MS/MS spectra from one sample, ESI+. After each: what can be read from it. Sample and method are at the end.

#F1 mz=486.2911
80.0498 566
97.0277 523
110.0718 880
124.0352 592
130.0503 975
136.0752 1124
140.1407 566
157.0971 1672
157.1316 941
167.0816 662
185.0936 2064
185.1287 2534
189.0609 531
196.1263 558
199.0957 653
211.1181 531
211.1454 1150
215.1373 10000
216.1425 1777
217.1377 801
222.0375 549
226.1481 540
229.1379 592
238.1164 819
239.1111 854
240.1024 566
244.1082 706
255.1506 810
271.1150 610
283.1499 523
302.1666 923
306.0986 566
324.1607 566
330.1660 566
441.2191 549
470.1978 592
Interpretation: C22H40N5O7+; most likely C22H39N5O7 as [M+H]+. No structure assigned. Likely class: Polypeptides. This scan alone may not settle the call. Estimated probability 0.89. Elutes at 187 s.
Possible structures for C22H39N5O7 [M+H]+ (probability): CC(C)CC(N)C(=O)NC(C)C(=O)NC(CO)C(=O)N1CCCC1C(=O)NC(C(=O)O)C(C)C (in silico), p=7% | CC(C)CC(NC(=O)C(C)N)C(=O)NC(CO)C(=O)N1CCCC1C(=O)NC(C(=O)O)C(C)C (in silico), p=3% | something else, p=90%
Peak formulas, by exact mass: 330.1660 C14H24N3O6+ | 324.1607 C20H22NO3+ | 302.1666 C8H24N5O7+ | 283.1499 C10H23N2O7+ | 244.1082 C13H14N3O2+ | 240.1024 C15H14NO2+ | 239.1111 C9H19O7+ | 199.0957 C10H15O4+ | 189.0609 C5H9N4O4+ | 185.1287 C9H17N2O2+ | 185.0936 C11H11N3+• | 167.0816 C8H11N2O2+ | 157.0971 C7H13N2O2+ | 136.0752 C8H10NO+ | 130.0503 C5H8NO3+ | 110.0718 C5H8N3+ | 97.0277 C5H5O2+ | 80.0498 C5H6N+

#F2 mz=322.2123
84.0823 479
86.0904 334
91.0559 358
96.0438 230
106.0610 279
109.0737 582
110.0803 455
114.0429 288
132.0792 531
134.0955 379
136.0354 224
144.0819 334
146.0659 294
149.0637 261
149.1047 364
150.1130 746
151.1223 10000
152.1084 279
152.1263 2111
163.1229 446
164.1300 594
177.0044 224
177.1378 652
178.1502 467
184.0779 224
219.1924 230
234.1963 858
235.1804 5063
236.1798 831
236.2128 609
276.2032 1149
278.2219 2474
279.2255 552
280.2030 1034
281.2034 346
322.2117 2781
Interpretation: Tentative formulas, best first: C17H28N3O3+ (score 0.82, explains 64%). If right, neutral C17H27N3O3, [M+H]+. If C17H28N3O3+: fragment formulas: 278.2219 C16H28N3O+, 235.1804 C14H23N2O+, 234.1963 C14H24N3+, 177.1378 C11H17N2+, 163.1229 C10H15N2+, 151.1223 C9H15N2+, 150.1130 C6H16NO3+. Losses from the precursor: C2H2O to 280.2030, CO2 to 278.2219. Elutes at 173 s.

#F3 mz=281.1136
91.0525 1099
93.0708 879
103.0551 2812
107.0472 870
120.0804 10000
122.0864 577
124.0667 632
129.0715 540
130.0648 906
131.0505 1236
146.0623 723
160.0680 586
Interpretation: C13H17N2O5+; most likely C13H16N2O5 as [M+H]+. No structure assigned. This scan alone may not settle the call. Estimated probability 0.91. Elutes at 144 s.
Possible structures for C13H16N2O5 [M+H]+ (probability): H-phe-asp-oh, NC(Cc1ccccc1)C(=O)NC(CC(=O)O)C(=O)O, p=39% | Asp-Phe, NC(CC(=O)O)C(=O)NC(Cc1ccccc1)C(=O)O, p=7% | something else, p=54%
Peak formulas, by exact mass: 130.0648 C9H8N+ | 120.0804 C8H10N+ | 103.0551 C8H7+

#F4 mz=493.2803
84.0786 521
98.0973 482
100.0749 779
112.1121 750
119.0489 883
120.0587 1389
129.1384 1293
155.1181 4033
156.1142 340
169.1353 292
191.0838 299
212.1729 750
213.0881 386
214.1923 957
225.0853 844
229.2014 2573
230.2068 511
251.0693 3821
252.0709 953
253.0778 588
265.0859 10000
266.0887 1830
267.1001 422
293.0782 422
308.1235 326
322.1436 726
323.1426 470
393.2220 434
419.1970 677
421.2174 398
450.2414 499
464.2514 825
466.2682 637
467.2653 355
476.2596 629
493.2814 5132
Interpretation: Tentatively O=C1CC2NCCCNCCCCN(CCCN1)C(=O)C1c3c(cccc32)OC1c1ccc(O)cc1 or a related isomer (C28H36N4O4, [M+H]+). Estimated probability 0.51. Elutes at 202 s.
Possible structures for C28H36N4O4 [M+H]+ (probability): O=C1C2c3cc(ccc3OC2c2ccc(O)cc2)C2CC(O)=NCCCN1CCCCNCCCN2, p=27% | O=C1CC2NCCCNCCCCN(CCCN1)C(=O)C=Cc1ccc(O)c(c1)Oc1ccc2cc1, p=15% | O=C1CC2NCCCNCCCCN(CCCN1)C(=O)C1c3c(cccc32)OC1c1ccc(O)cc1, p=14% | something else, p=44%
Peak formulas, by exact mass: 493.2814 precursor | 466.2682 C27H36N3O4+ (loss of HCN) | 464.2514 C27H34N3O4+ (loss of CH3N) | 419.1970 C25H27N2O4+ (loss of C3H10N2) | 322.1436 C20H20NO3+ | 267.1001 C17H15O3+ | 265.0859 C17H13O3+ | 251.0693 C16H11O3+ | 229.2014 C11H25N4O+ | 225.0853 C10H13N2O4+ | 155.1181 C8H15N2O+ | 129.1384 C7H17N2+ | 119.0489 C8H7O+ | 112.1121 C7H14N+ | 100.0749 C5H10NO+ | 98.0973 C6H12N+

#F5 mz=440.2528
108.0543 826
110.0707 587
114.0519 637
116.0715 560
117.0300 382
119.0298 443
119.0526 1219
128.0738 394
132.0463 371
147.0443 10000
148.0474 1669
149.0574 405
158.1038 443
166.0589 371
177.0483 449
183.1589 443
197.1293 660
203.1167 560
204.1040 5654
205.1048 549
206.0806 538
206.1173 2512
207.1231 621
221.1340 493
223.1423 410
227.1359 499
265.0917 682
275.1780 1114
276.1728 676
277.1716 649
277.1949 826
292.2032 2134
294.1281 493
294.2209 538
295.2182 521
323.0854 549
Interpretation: C25H34N3O4+; most likely C25H33N3O4 as [M+H]+. No structure assigned. Estimated probability 0.71. Elutes at 218 s.
Possible structures for C25H33N3O4 [M+H]+ (probability): O=C(C=Cc1ccc(O)cc1)NCCCNCCCCNC(=O)CCc1ccc(O)cc1 (in silico), p=10% | O=C(C=Cc1ccc(O)cc1)NCCCCNCCCNC(=O)CCc1ccc(O)cc1 (in silico), p=6% | something else, p=84%
Peak formulas, by exact mass: 295.2182 C20H27N2+ | 294.2209 C21H28N+ | 294.1281 C22H16N+ | 277.1949 C21H25+ | 276.1728 C20H22N+ | 275.1780 C21H23+ | 223.1423 C12H19N2O2+ | 206.1173 C12H16NO2+ | 206.0806 C11H12NO3+ | 203.1167 C12H15N2O+ | 197.1293 C10H17N2O2+ | 147.0443 C9H7O2+ | 110.0707 C5H8N3+

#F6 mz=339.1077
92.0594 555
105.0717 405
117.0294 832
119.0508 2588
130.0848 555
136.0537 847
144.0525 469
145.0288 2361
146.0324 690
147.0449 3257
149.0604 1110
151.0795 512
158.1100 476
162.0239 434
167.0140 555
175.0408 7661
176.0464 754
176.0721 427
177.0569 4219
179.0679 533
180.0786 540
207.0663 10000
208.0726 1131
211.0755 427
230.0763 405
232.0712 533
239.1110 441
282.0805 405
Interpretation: Ion formula probably C16H19O8+. This scan alone may not settle the call. Elutes at 198 s.

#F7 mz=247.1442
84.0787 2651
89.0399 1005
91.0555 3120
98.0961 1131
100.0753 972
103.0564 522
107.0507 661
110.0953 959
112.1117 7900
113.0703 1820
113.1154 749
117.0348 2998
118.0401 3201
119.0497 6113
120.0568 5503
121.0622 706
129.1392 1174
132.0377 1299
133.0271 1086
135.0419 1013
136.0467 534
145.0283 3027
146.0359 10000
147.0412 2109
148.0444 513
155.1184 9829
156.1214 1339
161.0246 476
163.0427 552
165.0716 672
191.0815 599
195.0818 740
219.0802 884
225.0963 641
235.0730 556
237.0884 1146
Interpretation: Tentative formulas, best first: C14H19N2O2+ (score 0.76, explains 62%). If C14H19N2O2+: main product ions: 191.0815 C10H11N2O2+, 155.1184 C8H15N2O+, 145.0283 C9H5O2+, 119.0497 C8H7O+, 113.0703 C5H9N2O+, 112.1117 C7H14N+, 110.0953 C7H12N+, 100.0753 C5H10NO+, 98.0961 C6H12N+. Elutes at 206 s.

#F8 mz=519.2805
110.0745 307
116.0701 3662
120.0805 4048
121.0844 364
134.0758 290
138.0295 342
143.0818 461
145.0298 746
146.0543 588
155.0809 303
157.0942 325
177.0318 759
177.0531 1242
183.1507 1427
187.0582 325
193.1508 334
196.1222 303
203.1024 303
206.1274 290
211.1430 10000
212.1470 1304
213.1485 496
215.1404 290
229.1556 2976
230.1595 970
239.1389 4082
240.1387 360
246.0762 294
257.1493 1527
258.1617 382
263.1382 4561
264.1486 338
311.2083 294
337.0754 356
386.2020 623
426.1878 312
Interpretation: C26H39N4O7+; most likely C26H38N4O7 as [M+H]+. No structure assigned. Estimated probability 0.87. Elutes at 220 s.
Peak formulas, by exact mass: 263.1382 C14H19N2O3+ | 257.1493 C12H21N2O4+ | 239.1389 C12H19N2O3+ | 229.1556 C11H21N2O3+ | 211.1430 C11H19N2O2+ | 177.0531 C8H7N3O2+• | 143.0818 C6H11N2O2+ | 120.0805 C8H10N+ | 116.0701 C5H10NO2+

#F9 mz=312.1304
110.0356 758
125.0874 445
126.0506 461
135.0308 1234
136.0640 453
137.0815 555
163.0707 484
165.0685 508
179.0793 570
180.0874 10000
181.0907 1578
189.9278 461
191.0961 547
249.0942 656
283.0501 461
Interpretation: Likely N2,N2-Dimethylguanosine, CN(C)c1nc2c(ncn2C2OC(CO)C(O)C2O)c(=O)[nH]1 (C12H17N5O5, [M+H]+). Estimated probability 0.85. Elutes at 138 s.
Possible structures for C12H17N5O5 [M+H]+ (probability): N2,N2-Dimethylguanosine, CN(C)c1nc2c(ncn2C2OC(CO)C(O)C2O)c(=O)[nH]1, p=85% | something else, p=15%
Peak formulas, by exact mass: 180.0874 C7H10N5O+ from *n1cnc2c(=O)[nH]c(N(C)C)nc21 | 163.0707 C5H11N2O4+

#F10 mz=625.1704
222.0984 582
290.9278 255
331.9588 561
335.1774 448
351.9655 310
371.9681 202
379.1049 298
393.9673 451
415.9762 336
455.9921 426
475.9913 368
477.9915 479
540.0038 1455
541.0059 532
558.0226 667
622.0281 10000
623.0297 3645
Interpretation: The ion is C28H33O16+. Much of the strong signal is not assigned to this ion. Elutes at 217 s.

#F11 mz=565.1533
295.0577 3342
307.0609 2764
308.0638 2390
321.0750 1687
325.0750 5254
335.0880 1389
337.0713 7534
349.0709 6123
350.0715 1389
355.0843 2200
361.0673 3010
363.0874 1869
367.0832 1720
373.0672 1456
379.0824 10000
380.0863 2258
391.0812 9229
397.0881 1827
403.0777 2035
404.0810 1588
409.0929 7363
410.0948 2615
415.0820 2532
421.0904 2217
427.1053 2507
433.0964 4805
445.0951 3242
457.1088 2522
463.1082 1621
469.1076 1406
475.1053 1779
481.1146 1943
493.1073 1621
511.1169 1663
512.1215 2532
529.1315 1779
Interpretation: The ion is C26H29O14+. Elutes at 199 s.

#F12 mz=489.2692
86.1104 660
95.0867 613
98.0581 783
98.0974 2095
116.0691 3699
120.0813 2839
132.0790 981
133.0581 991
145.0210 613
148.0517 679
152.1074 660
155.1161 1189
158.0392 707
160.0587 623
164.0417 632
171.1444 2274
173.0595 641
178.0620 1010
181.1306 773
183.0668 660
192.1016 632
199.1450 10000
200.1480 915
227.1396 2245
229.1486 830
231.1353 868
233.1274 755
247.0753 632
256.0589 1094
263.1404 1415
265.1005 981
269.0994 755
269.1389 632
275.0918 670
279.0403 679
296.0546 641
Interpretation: C25H37N4O6+; most likely C25H36N4O6 as [M+H]+. No structure assigned. This scan alone may not settle the call. Estimated probability 0.88. Elutes at 216 s.
Peak formulas, by exact mass: 275.0918 C15H15O5+ | 265.1005 C21H13+ | 263.1404 C17H17N3+• | 247.0753 C17H11O2+ | 233.1274 C13H17N2O2+ | 227.1396 C11H19N2O3+ | 199.1450 C10H19N2O2+ | 192.1016 C11H14NO2+ | 183.0668 C10H7N4+ | 178.0620 C10H10O3+• | 173.0595 C11H9O2+ | 152.1074 C9H14NO+ | 120.0813 C8H10N+

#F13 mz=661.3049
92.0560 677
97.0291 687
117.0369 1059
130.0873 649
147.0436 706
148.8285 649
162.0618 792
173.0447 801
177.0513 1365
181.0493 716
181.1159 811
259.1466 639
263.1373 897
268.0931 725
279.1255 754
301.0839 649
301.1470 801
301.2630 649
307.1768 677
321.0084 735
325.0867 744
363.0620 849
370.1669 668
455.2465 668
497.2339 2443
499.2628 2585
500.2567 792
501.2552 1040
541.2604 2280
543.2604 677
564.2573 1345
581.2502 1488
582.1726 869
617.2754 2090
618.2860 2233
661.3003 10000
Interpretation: C30H46N4NaO11+; most likely C30H46N4O11 as [M+Na]+. No structure assigned. Another ion of the same compound would help confirm this. Estimated probability 0.78. Elutes at 218 s.
Peak formulas, by exact mass: 661.3003 precursor | 617.2754 C28H42N4NaO10+ (loss of C2H4O) | 543.2604 C22H40N4NaO10+ | 301.2630 C20H33N2+ | 279.1255 C7H20N4NaO6+ | 181.0493 C9H9O4+ | 147.0436 C9H7O2+ | 97.0291 C5H5O2+

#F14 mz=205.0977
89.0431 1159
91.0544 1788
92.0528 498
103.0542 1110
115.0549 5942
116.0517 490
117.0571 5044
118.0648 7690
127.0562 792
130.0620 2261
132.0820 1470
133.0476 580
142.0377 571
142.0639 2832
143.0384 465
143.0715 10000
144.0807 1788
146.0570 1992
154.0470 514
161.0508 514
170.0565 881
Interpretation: C11H13N2O2+; most likely C11H12N2O2 as [M+H]+. No structure assigned. Estimated probability 0.85. Elutes at 144 s.
Possible structures for C11H12N2O2 [M+H]+ (probability): Tryptophan, NC(Cc1c[nH]c2ccccc12)C(=O)O, p=16% | something else, p=84%
Peak formulas, by exact mass: 144.0807 C10H10N+ (loss of CH3NO2) | 142.0639 C10H8N+ (loss of CH5NO2) | 118.0648 C8H8N+ (loss of C3H5NO2) | 117.0571 C8H7N+• | 115.0549 C9H7+ (loss of C2H6N2O2) | 103.0542 C8H7+ | 91.0544 C7H7+

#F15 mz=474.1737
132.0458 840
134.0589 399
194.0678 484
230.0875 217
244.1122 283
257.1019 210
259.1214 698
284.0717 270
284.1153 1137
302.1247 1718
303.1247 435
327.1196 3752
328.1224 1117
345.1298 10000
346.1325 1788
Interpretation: Likely Folinic acid, Nc1nc(=O)c2c([nH]1)NCC(CNc1ccc(C(=O)NC(CCC(=O)O)C(=O)O)cc1)N2C=O (C20H23N7O7, [M+H]+). Estimated probability 0.74. Elutes at 159 s.
Possible structures for C20H23N7O7 [M+H]+ (probability): Folinic acid, Nc1nc(=O)c2c([nH]1)NCC(CNc1ccc(C(=O)NC(CCC(=O)O)C(=O)O)cc1)N2C=O, p=74% | CN1C(=O)c2nc(N)nc(=O)n2CC1CNc1ccc(C(=O)NC(CCC(=O)O)C(=O)O)cc1, p=5% | 10-Formyltetrahydrofolate, Nc1nc2c(c(=O)[nH]1)NC(CN(C=O)c1ccc(C(=O)NC(CCC(=O)O)C(=O)O)cc1)CN2, p=3% | something else, p=18%
Peak formulas, by exact mass: 345.1298 C15H17N6O4+ | 303.1247 C18H15N4O+ | 194.0678 C7H8N5O2+ from *C1CNc2[nH]c(N)nc(=O)c2N1C=O

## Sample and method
Organism or sample type: Mus musculus
Acquired on: maXis
Preparation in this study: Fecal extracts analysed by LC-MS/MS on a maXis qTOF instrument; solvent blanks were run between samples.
Sample metadata: method: maXis qTOF, LC-MS/MS; time: 48 hours; material: feces; treatment: antibiotics (ampicillin, vancomycin, neomycin, metronidazole) and bile acid gavage
Dataset: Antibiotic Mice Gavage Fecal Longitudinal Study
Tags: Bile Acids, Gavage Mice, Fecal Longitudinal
